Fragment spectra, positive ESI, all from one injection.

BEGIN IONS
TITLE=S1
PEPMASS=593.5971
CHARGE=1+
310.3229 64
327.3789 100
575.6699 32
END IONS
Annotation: Tentative composition C38H77N2O2+. A better scan would help confirm this. Some main peaks are unassigned, so the spectrum may be mixed. RT = 62.8 min

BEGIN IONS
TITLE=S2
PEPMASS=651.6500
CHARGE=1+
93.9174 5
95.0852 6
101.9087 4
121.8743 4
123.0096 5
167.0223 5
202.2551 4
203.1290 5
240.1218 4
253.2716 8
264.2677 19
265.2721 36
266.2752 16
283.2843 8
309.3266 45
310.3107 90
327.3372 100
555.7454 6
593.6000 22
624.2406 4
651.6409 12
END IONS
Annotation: Reads as inorganic or metal-containing ion. A better scan would help confirm this. (p = 0.78). RT = 62.8 min

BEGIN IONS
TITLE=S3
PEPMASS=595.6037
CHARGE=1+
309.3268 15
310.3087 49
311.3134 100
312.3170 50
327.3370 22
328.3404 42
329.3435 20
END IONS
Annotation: Tentative composition C38H77N2O2+. What was isolated is the M+2 isotope of that ion. RT = 62.9 min

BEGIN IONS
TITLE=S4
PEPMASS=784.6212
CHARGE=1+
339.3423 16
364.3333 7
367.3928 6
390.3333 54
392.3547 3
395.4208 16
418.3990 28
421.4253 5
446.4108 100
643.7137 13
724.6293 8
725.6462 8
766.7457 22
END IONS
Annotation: Composition C45H87NO7P+; not identified further. A better scan would help confirm this. RT = 63.2 min

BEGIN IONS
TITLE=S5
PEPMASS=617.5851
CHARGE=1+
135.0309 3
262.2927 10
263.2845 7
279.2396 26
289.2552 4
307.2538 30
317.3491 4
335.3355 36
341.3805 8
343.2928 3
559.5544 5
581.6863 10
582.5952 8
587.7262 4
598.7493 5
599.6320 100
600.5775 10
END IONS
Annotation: Tentative composition C41H77O3+. A better scan would help confirm this. Some main peaks are unassigned, so the spectrum may be mixed. RT = 63.4 min

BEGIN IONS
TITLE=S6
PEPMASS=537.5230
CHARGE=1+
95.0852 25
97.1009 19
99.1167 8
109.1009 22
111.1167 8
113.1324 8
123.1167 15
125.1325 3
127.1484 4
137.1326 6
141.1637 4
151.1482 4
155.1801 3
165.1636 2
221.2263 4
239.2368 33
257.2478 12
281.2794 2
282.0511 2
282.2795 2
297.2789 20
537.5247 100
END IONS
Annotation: Tentative formulas, best first: C35H69O3+, score 0.86. The first would be C35H68O3 as [M+H]+. Assuming C35H69O3+: fragments: 297.2789 C19H37O2+, 257.2478 C16H33O2+, 239.2368 C16H31O+, 221.2263 C16H29+, 165.1636 C12H21+, 155.1801 C11H23+, 151.1482 C11H19+, 141.1637 C10H21+, 137.1326 C10H17+, 127.1484 C9H19+, 125.1325 C9H17+, 123.1167 C9H15+, 113.1324 C8H17+, 111.1167 C8H15+, 109.1009 C8H13+, 99.1167 C7H15+, 97.1009 C7H13+, 95.0852 C7H11+. RT = 63.4 min

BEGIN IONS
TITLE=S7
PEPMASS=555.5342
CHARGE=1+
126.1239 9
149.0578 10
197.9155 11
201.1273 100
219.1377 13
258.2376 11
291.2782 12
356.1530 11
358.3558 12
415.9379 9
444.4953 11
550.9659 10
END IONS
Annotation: Tentative composition C35H71O4+. A better scan would help confirm this. RT = 63.4 min

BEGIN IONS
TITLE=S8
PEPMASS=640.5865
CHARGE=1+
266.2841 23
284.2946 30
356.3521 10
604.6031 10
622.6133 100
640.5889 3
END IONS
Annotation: Composition C39H78NO5+; not identified further. Some main peaks are unassigned, so the spectrum may be mixed. RT = 63.5 min

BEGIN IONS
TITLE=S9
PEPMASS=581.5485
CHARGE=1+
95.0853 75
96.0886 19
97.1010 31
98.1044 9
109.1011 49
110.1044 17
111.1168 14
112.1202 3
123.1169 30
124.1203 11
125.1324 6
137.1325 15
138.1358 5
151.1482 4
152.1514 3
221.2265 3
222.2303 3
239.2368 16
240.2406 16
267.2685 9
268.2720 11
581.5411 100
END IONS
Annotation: Tentative formulas, best first: C37H73O4+, score 0.27. Low-mass fragments fit 151.1482 C11H19+, 137.1325 C10H17+, 125.1324 C9H17+, 123.1169 C9H15+, 111.1168 C8H15+, 109.1011 C8H13+, 97.1010 C7H13+, 95.0853 C7H11+. RT = 63.5 min

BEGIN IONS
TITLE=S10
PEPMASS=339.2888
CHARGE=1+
93.0697 5 C7H9+
95.0854 19 C7H11+
97.0647 3 C6H9O+
97.1010 14 C7H13+
107.0855 6 C8H11+
109.1012 12 C8H13+
111.0804 3 C7H11O+
111.1169 6 C8H15+
121.1012 16 C9H13+
123.1170 5 C9H15+
125.0962 3 C8H13O+
135.1171 15 C10H15+
139.1119 4 C9H15O+
149.1326 9 C11H17+
151.1482 2 C11H19+
153.1276 2 C10H17O+
163.1483 4 C12H19+
165.1640 2 C12H21+
177.1644 2 C13H21+
247.2424 6 C18H31+
265.2528 7 C18H33O+
339.2897 100 C21H39O3+ precursor
END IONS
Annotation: Ion C21H39O3+, likely [M+H-H2O]+ of C21H40O4; structure open. (p = 0.84). RT = 63.6 min

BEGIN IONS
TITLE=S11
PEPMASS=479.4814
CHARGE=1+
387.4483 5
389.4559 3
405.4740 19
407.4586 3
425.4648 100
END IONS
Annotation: Tentative composition C32H63O2+. A better scan would help confirm this. Some main peaks are unassigned, so the spectrum may be mixed. RT = 63.9 min

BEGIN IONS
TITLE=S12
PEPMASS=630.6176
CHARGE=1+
252.2687 12 C17H34N+
264.2686 100 C18H34N+
282.2793 19 C18H36NO+
END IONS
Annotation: A weak lead: Cer 42:2;O2, C42H81NO3, [M+H-H2O]+. (p = 0.67). RT = 63.9 min

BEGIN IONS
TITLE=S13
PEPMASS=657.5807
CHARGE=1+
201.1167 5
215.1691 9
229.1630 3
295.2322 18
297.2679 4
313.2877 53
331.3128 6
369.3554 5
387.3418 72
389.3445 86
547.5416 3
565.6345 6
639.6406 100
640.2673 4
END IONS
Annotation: Composition C43H77O4+; not identified further. A better scan would help confirm this. Some main peaks are unassigned, so the spectrum may be mixed. RT = 64.0 min

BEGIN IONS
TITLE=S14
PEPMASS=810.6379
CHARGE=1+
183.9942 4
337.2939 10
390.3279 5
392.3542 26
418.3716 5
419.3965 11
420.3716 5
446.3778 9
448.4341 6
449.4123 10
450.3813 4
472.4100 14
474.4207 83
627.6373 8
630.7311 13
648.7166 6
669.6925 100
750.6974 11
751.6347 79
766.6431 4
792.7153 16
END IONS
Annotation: Tentative composition C47H89NO7P+. Another ion of the same compound would help confirm this. RT = 64.1 min

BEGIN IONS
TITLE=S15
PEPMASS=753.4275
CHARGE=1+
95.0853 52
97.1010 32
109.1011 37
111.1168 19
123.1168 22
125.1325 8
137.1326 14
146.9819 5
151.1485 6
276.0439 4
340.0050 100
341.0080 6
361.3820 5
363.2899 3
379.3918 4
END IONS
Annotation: Low-mass fragments fit 151.1485 C11H19+, 137.1326 C10H17+, 125.1325 C9H17+, 123.1168 C9H15+, 111.1168 C8H15+, 109.1011 C8H13+, 97.1010 C7H13+, 95.0853 C7H11+. RT = 64.2 min

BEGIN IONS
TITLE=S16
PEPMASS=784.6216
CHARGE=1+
183.9878 6
337.2892 6 C25H37+
339.3867 6
364.2644 6 C25H34NO+
365.3214 6 C27H41+
390.3246 31
392.3279 100 C21H47NO3P+
393.3642 36
395.3861 9
418.3942 5
420.3733 27
446.3855 39
448.3744 44
474.4197 7
643.6940 7
724.6306 17
725.6140 20
740.7617 4
766.6877 33
END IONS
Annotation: Likely the lipid PE 40:1 (C45H88NO8P, [M+H-H2O]+). (p = 0.74). RT = 64.2 min

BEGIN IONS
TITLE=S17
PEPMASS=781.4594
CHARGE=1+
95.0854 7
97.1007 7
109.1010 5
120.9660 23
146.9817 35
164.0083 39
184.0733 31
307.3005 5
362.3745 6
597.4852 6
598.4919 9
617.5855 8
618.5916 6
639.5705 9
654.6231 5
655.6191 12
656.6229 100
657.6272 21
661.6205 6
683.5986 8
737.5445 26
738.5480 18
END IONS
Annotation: Low-mass fragments fit 109.1010 C8H13+, 97.1007 C7H13+, 95.0854 C7H11+. RT = 64.5 min

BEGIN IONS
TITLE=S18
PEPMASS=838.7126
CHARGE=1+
184.0736 3
280.3002 21 C19H38N+
281.3035 13
292.3004 100 C20H38N+
293.3034 65
310.3107 9 C20H40NO+
311.3142 6
647.6537 5
655.6213 3
656.6253 10 C48H80+•
659.6534 21
661.6702 10
677.6653 5
780.6170 5
END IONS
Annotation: A weak lead: HexCer 44:2;O2, C50H95NO8, [M+H]+. (p = 0.58). RT = 64.6 min

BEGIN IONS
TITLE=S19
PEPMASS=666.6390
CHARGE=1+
179.1375 5
195.8861 5
260.2067 5
279.2171 5
294.3188 6
311.2943 100 C20H39O2+
312.3266 9 C20H42NO+
327.1756 14
336.8560 4
337.2043 4
421.8705 5
490.2013 5
496.2704 6
497.2727 16
498.2794 13
604.9684 5
632.1219 5
648.6644 17
END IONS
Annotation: Tentative composition C42H84NO4+. (p = 0.89). RT = 64.8 min.
Chance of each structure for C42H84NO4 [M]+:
- 0.13 dimethylbis[2-(octadecanoyloxy)ethyl]azanium, CCCCCCCCCCCCCCCCCC(=O)OCC[N+](C)(C)CCOC(=O)CCCCCCCCCCCCCCCCC
- 0.87 something else

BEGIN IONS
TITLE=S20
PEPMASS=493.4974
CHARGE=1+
95.0853 32 C7H11+
97.1010 23 C7H13+
103.0752 6 C5H11O2+
109.1011 25 C8H13+
111.1168 15 C8H15+
121.1011 6 C9H13+
123.1169 14 C9H15+
125.0961 7 C8H13O+
125.1325 5 C9H17+
135.1170 9 C10H15+
137.1328 7 C10H17+
139.1118 9 C9H15O+
149.1326 8 C11H17+
153.1275 8 C10H17O+
163.1482 6 C12H19+
167.1431 6 C11H19O+
177.1639 5 C13H21+
181.1588 5 C12H21O+
419.4248 4 C29H55O+
439.4512 75 C29H59O2+
440.4550 6
493.4990 100 C33H65O2+ precursor
END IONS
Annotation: Tentative composition C33H65O2+. A better scan would help confirm this. (p = 0.72). RT = 64.9 min

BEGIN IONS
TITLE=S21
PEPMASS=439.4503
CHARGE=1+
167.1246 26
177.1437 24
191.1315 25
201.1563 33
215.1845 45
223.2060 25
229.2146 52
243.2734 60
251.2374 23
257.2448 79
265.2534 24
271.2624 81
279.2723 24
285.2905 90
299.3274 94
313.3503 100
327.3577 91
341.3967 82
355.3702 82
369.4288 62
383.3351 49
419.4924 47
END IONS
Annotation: Tentative composition C29H59O2+. A better scan would help confirm this. Some main peaks are unassigned, so the spectrum may be mixed. RT = 65.0 min

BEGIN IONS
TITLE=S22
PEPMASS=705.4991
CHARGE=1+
184.0735 15
327.0782 21 C18H16O4P+
453.2190 61 C27H34O4P+
579.3602 100 C36H52O4P+
705.5010 87 C45H70O4P+ precursor
END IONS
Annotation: Tentative composition C45H70O4P+. A better scan would help confirm this. (p = 0.71). RT = 65.0 min.
Chance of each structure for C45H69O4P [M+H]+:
- 0.05 tris(4-nonylphenyl) phosphate, CCCCCCCCCc1ccc(OP(=O)(Oc2ccc(CCCCCCCCC)cc2)Oc2ccc(CCCCCCCCC)cc2)cc1
- 0.05 tris(2-nonylphenyl) phosphate, CCCCCCCCCc1ccccc1OP(=O)(Oc1ccccc1CCCCCCCCC)Oc1ccccc1CCCCCCCCC
- 0.90 something else

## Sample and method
Species: Homo sapiens
MS platform: LTQ Orbitrap Velos
Sample metadata: time: 3 hours; method: lipidomics, positive mode; treatment: MERS-CoV expressing RFP infection; material: Calu-3 2B4 cells
Data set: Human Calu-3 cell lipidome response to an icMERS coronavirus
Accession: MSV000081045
